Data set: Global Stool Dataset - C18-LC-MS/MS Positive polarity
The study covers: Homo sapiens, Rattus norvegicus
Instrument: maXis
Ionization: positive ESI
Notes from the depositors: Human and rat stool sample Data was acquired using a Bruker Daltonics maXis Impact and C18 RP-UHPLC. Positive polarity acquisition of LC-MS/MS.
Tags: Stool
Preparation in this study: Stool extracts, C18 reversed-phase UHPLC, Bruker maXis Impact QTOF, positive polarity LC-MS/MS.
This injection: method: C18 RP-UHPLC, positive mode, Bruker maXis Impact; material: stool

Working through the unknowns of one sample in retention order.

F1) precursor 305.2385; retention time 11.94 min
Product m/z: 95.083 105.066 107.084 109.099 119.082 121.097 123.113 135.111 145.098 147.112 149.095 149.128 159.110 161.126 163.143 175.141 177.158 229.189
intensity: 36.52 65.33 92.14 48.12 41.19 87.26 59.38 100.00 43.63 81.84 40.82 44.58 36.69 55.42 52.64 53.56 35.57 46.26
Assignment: Unknown.

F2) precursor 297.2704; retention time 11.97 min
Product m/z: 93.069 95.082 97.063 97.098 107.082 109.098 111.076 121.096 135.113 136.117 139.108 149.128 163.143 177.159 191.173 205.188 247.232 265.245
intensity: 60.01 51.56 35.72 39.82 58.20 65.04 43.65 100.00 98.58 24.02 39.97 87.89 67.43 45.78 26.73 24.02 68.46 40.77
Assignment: Mass differences fit CH4O to 265.245.

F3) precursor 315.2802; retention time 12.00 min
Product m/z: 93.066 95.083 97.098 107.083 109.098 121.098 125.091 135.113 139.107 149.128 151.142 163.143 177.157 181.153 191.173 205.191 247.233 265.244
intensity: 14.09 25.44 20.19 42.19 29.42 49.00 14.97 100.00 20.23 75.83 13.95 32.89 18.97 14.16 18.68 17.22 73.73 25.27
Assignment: Not annotated.

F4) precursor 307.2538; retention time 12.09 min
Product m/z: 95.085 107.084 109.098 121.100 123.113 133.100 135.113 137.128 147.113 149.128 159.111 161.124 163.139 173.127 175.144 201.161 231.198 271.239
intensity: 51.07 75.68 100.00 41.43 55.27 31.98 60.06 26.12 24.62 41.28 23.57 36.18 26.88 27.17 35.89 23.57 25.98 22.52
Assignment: No confident match or formula.

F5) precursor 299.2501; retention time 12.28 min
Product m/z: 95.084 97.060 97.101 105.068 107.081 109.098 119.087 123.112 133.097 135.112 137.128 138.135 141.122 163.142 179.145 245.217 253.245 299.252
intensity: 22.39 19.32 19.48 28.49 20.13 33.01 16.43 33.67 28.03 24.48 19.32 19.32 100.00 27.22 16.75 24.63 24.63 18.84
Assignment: Mass differences fit CH2O2 to 253.245, 3 H2O to 245.217. Fragments with one fitting formula: 97.101 C7H13+.

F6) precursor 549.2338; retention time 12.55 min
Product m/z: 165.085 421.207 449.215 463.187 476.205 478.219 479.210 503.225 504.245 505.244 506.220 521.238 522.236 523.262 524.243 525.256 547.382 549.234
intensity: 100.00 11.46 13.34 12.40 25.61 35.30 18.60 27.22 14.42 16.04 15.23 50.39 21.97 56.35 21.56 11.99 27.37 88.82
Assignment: Mass differences fit CO to 521.238, CO2 to 505.244, CH2O2 to 503.225.

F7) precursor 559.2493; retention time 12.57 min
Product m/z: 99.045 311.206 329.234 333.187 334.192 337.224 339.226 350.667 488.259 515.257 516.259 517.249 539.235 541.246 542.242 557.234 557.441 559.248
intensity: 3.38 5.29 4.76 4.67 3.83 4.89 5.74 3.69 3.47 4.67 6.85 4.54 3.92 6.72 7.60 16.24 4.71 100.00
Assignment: Mass differences fit CO2 to 515.257. Fragments with one fitting formula: 99.045 C5H7O2+.

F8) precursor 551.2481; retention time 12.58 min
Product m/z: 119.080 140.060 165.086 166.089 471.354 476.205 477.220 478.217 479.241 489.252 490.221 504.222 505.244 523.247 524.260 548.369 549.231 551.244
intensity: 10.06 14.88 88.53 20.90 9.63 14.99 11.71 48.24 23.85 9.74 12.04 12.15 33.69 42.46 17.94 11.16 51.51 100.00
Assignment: Mass differences fit CH2O2 to 505.244. Fragments with one fitting formula: 119.080 C4H11N2O2+.

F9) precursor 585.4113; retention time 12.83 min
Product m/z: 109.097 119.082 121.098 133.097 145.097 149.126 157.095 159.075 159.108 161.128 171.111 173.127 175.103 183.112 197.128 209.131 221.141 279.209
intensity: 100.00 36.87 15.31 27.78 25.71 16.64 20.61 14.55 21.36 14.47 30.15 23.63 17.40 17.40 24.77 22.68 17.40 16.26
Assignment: Ion formula probably C34H58NaO6+.

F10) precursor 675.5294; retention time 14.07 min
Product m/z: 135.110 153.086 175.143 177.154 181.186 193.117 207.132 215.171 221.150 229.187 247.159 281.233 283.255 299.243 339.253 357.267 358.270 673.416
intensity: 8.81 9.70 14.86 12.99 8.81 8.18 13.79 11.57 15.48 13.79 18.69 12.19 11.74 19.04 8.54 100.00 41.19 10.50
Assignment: Not annotated.

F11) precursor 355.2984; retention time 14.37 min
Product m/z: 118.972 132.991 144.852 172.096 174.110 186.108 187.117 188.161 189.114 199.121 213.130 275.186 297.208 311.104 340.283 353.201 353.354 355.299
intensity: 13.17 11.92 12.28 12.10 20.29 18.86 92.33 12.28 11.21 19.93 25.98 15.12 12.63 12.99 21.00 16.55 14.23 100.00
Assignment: Unknown.
